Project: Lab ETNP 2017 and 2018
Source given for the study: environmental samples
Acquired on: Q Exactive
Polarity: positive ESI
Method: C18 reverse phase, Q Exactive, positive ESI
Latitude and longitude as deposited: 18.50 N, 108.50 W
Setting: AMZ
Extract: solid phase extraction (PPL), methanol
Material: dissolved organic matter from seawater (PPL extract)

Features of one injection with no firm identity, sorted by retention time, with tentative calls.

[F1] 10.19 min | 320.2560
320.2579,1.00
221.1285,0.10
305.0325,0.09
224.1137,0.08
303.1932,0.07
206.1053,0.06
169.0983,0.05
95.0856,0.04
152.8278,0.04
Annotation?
Ion formula probably C18H35NNaO2+. Another ion of the same compound would help confirm this.

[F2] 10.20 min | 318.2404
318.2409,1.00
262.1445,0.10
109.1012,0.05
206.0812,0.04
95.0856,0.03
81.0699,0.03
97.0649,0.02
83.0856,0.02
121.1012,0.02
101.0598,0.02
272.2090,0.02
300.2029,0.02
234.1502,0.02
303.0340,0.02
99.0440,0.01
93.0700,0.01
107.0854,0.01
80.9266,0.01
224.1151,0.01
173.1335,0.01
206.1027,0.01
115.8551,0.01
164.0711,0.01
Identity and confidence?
Ion formula C18H33NNaO2+; adduct and structure open. Another ion of the same compound would help confirm this.

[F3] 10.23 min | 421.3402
421.3398,1.00 [precursor]
126.0528,0.48 [C4H9NNaO2+]
363.3358,0.39 [C21H44N2NaO+ (C2H2O2 lost)]
318.2772,0.34 [C19H37NNaO+]
296.2947,0.16 [C19H38NO+]
380.2292,0.13
276.9047,0.10
109.1013,0.08 [C8H13+]
357.1920,0.08
123.1162,0.07 [C9H15+]
119.0853,0.07 [C9H11+]
107.0853,0.07 [C8H11+]
121.1011,0.07 [C9H13+]
95.0493,0.07 [C6H7O+]
95.0854,0.07 [C7H11+]
127.1032,0.06
109.0651,0.06 [C7H9O+]
375.2086,0.06
107.0500,0.05 [C7H7O+]
Annotation?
[M+Na]+ of C23H46N2O3; probably pendecamaine, CCCCCCCCCCCCCCCC(=O)NCCC[N+](C)(C)CC(=O)[O-] or a near isomer.
Ranked candidates for C23H46N2O3 [M+Na]+: pendecamaine, CCCCCCCCCCCCCCCC(=O)NCCC[N+](C)(C)CC(=O)[O-] 0.74; not listed 0.26

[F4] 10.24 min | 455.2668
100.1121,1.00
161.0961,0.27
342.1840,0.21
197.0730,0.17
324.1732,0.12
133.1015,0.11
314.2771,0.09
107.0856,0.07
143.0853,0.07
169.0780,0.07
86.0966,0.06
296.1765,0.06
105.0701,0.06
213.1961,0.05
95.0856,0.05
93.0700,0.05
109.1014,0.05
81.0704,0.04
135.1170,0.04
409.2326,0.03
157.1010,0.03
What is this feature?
By mass alone: 143.0853 C11H11+, 133.1015 C10H13+, 107.0856 C8H11+, 105.0701 C8H9+, 100.1121 C6H14N+, 95.0856 C7H11+, 86.0966 C5H12N+. Formula: undetermined. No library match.

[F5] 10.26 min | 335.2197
335.2195,1.00 [precursor]
123.0805,0.09 [C8H11O+]
109.1013,0.08 [C8H13+]
317.2117,0.08
95.0856,0.07 [C7H11+]
81.0701,0.06 [C6H9+]
302.8839,0.05
159.1171,0.05 [C12H15+]
317.1769,0.05
109.0648,0.04 [C7H9O+]
299.1656,0.04
215.1436,0.04 [C15H19O+]
123.1169,0.04 [C9H15+]
133.1012,0.04 [C10H13+]
157.1011,0.04 [C12H13+]
275.2004,0.04 [C18H27O2+ (H5NaO2 lost)]
229.1229,0.04
243.1393,0.04
111.0808,0.04 [C7H11O+]
105.0699,0.04 [C8H9+]
205.1213,0.03
187.1491,0.03
289.2162,0.03
211.1122,0.03
107.0852,0.03 [C8H11+]
145.1010,0.03 [C11H13+]
311.1949,0.03
299.2033,0.03
135.0810,0.03 [C9H11O+]
113.0602,0.03 [C6H9O2+]
131.0858,0.03 [C10H11+]
316.8987,0.03
275.1645,0.03
137.0958,0.03 [C9H13O+]
89.0597,0.03
173.0975,0.03
What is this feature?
Ion formula probably C18H32NaO4+. This scan alone may not settle the call.

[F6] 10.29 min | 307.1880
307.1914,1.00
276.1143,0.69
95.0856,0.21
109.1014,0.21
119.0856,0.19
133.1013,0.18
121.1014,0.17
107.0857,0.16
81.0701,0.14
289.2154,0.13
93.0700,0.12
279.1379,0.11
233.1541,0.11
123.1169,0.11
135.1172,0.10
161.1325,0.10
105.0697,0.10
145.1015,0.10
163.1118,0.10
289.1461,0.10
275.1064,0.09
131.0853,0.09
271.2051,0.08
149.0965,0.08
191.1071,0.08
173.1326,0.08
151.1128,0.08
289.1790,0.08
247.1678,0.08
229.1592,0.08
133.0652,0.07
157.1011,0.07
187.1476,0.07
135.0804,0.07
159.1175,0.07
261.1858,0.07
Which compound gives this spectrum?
Precursor loses C2H4O2 to 247.1678. By mass alone: 135.1172 C10H15+, 123.1169 C9H15+, 121.1014 C9H13+, 109.1014 C8H13+, 107.0857 C8H11+, 105.0697 C8H9+, 95.0856 C7H11+, 93.0700 C7H9+, 81.0701 C6H9+. Formula: undetermined. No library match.

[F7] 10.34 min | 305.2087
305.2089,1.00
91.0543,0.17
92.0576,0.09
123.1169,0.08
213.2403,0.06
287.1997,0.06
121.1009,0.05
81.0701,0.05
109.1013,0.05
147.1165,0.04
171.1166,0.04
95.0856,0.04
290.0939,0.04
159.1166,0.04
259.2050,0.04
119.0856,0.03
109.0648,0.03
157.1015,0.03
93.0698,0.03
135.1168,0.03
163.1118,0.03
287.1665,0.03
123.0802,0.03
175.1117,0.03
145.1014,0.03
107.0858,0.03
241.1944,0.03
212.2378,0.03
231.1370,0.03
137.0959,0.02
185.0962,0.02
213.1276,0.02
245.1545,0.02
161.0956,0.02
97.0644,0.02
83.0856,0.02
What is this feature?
By mass alone: 137.0959 C9H13O+, 135.1168 C10H15+, 123.1169 C9H15+, 123.0802 C8H11O+, 121.1009 C9H13+, 109.1013 C8H13+, 109.0648 C7H9O+, 107.0858 C8H11+, 97.0644 C6H9O+, 95.0856 C7H11+, 93.0698 C7H9+, 91.0543 C7H7+, 83.0856 C6H11+, 81.0701 C6H9+. Commonly read as 91.0543 (benzyl or tropylium), though other structures fit. Formula: undetermined. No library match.

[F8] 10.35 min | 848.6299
117.0910,1.00 [C6H13O2+]
175.1327,0.38 [C9H19O3+]
115.0754,0.19 [C6H11O2+]
99.0805,0.09 [C6H11O+]
101.0964,0.08 [C6H13O+]
233.1759,0.07
518.6675,0.06
97.0650,0.06 [C6H9O+]
276.2928,0.06
283.9775,0.06
214.9957,0.05
529.6130,0.05
445.1768,0.05
241.0157,0.04
243.8907,0.04
What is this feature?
[M+NH4]+ of C42H86O15, probably CC(O)COC(C)COC(C)COC(C)COC(C)COC(C)COC(C)COC(C)COC(C)COC(C)COC(C)COC(C)COC(C)COC(C)CO. Class: Organooxygen compounds.
Ranked candidates for C42H86O15 [M+NH4]+: CC(O)COC(C)COC(C)COC(C)COC(C)COC(C)COC(C)COC(C)COC(C)COC(C)COC(C)COC(C)COC(C)COC(C)CO 0.76; not listed 0.24

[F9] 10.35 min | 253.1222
253.1222,1.00 [precursor]
235.1328,0.40
221.0962,0.38 [C16H13O+ (CH4O lost)]
194.0726,0.21 [C14H10O+•]
223.1117,0.14 [C16H15O+ (CH2O lost)]
222.1040,0.08 [C16H14O+•]
95.0855,0.07 [C7H11+]
81.0700,0.04 [C6H9+]
195.0808,0.04 [C14H11O+ (C3H6O lost)]
109.1011,0.03
191.1429,0.03
93.0699,0.03 [C7H9+]
107.0856,0.03 [C8H11+]
133.1012,0.03 [C10H13+]
123.1169,0.03
135.1169,0.02
175.1116,0.02
119.0855,0.02 [C9H11+]
83.0857,0.02 [C6H11+]
147.1168,0.02
189.1273,0.02
123.0803,0.02 [C8H11O+]
193.1229,0.02
173.1326,0.02
161.1329,0.02
121.1009,0.02 [C9H13+]
166.0773,0.02
99.0805,0.02 [C6H11O+]
181.1010,0.02
202.0997,0.02
97.1012,0.02
105.0698,0.02
149.0960,0.01
179.0858,0.01
165.0693,0.01
217.1953,0.01
Best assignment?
Ion formula C17H17O2+; adduct and structure open.

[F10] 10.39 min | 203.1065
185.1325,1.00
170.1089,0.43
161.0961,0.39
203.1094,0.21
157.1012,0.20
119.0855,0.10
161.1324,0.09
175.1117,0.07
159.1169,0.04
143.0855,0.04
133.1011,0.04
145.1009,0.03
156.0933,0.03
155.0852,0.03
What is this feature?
Ion formula C13H15O2+; adduct and structure open.

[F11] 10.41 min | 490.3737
104.1070,1.00 [C5H14NO+]
490.3741,0.97 [precursor]
132.1020,0.18 [C6H14NO2+]
86.0965,0.03
Which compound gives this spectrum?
[M+H]+ of C26H51NO7; probably LDGCC 16:0, CCCCCCCCCCCCCCCC(=O)OCC(O)COC(OCC[N+](C)(C)C)C(=O)[O-] or a near isomer.
Ranked candidates for C26H51NO7 [M+H]+: LDGCC 16:0, CCCCCCCCCCCCCCCC(=O)OCC(O)COC(OCC[N+](C)(C)C)C(=O)[O-] 0.84; not listed 0.16

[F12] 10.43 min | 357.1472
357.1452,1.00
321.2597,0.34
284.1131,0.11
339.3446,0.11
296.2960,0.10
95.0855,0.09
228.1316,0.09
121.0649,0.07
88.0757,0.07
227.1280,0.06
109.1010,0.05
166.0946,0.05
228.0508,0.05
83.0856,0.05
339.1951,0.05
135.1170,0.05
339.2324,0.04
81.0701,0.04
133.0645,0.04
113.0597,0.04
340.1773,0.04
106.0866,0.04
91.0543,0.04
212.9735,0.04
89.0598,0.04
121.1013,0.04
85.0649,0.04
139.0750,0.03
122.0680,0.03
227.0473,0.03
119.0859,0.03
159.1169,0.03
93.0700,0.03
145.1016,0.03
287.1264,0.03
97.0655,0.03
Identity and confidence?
By mass alone: 159.1169 C12H15+, 145.1016 C11H13+, 135.1170 C10H15+, 133.0645 C9H9O+, 121.1013 C9H13+, 121.0649 C8H9O+, 119.0859 C9H11+, 113.0597 C6H9O2+, 109.1010 C8H13+, 106.0866 C4H12NO2+, 95.0855 C7H11+, 93.0700 C7H9+, 91.0543 C7H7+, 89.0598 C4H9O2+, 88.0757 C4H10NO+, 85.0649 C5H9O+, 83.0856 C6H11+, 81.0701 C6H9+. Formula: undetermined. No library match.

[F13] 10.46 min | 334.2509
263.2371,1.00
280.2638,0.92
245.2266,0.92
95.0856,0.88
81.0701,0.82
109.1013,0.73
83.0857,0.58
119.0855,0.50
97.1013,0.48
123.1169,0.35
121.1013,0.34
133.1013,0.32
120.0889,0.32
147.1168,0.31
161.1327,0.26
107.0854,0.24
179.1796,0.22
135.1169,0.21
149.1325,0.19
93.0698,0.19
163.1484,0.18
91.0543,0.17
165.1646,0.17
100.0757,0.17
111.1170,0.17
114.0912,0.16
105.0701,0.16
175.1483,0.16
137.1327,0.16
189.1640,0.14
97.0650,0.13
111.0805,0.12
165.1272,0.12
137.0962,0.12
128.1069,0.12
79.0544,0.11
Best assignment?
By mass alone: 163.1484 C12H19+, 161.1327 C12H17+, 149.1325 C11H17+, 147.1168 C11H15+, 137.1327 C10H17+, 137.0962 C9H13O+, 135.1169 C10H15+, 133.1013 C10H13+, 128.1069 C7H14NO+, 123.1169 C9H15+, 121.1013 C9H13+, 119.0855 C9H11+, 114.0912 C6H12NO+, 111.1170 C8H15+, 111.0805 C7H11O+, 109.1013 C8H13+, 107.0854 C8H11+, 105.0701 C8H9+, 100.0757 C5H10NO+, 97.1013 C7H13+, 97.0650 C6H9O+, 95.0856 C7H11+, 93.0698 C7H9+, 91.0543 C7H7+, 83.0857 C6H11+, 81.0701 C6H9+, 79.0544 C6H7+. Commonly read as 91.0543 (benzyl or tropylium), though other structures fit. Formula: undetermined. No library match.

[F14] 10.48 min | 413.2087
357.1464,1.00 [C17H26O6P+ (C4H8 lost)]
83.0493,0.37 [C5H7O+]
227.0469,0.24 [C10H12O4P+]
301.0840,0.19 [C13H18O6P+]
283.1096,0.17 [C14H20O4P+]
175.0155,0.14 [C6H8O4P+]
413.2132,0.06 [precursor]
315.1360,0.05 [C15H24O5P+ (C6H10O lost)]
313.1210,0.04 [C15H22O5P+]
81.0702,0.03
257.0565,0.03
Annotation?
Ion formula probably C21H34O6P+.

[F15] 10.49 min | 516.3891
104.1070,1.00 [C5H14NO+]
516.3895,0.96 [precursor]
361.2731,0.17
132.1018,0.17 [C6H14NO2+]
95.0857,0.04
86.0962,0.04
81.0699,0.03
Annotation?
Tentatively LDGCC 18:1, CCCCCCCCC=CCCCCCCCC(=O)OCC(O)COC(OCC[N+](C)(C)C)C(=O)[O-] or a related isomer (C28H53NO7, [M+H]+).
Ranked candidates for C28H53NO7 [M+H]+: LDGCC 18:1, CCCCCCCCC=CCCCCCCCC(=O)OCC(O)COC(OCC[N+](C)(C)C)C(=O)[O-] 0.62; not listed 0.38

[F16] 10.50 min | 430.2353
357.1464,1.00 [C17H26O6P+ (C4H11N lost)]
413.2097,0.31 [C21H34O6P+ (NH3 lost)]
83.0493,0.23 [C5H7O+]
311.2947,0.23
301.0850,0.19
283.1095,0.12 [C14H20O4P+]
227.0468,0.12 [C10H12O4P+]
121.1012,0.10 [C9H13+]
95.0855,0.08 [C7H11+]
392.3140,0.08
87.0442,0.07 [C4H7O2+]
416.1100,0.06
315.1379,0.06
81.0700,0.06 [C6H9+]
404.9118,0.06
313.1138,0.05
109.1004,0.05 [C8H13+]
140.9106,0.05
What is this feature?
Ion formula probably C21H37NO6P+.
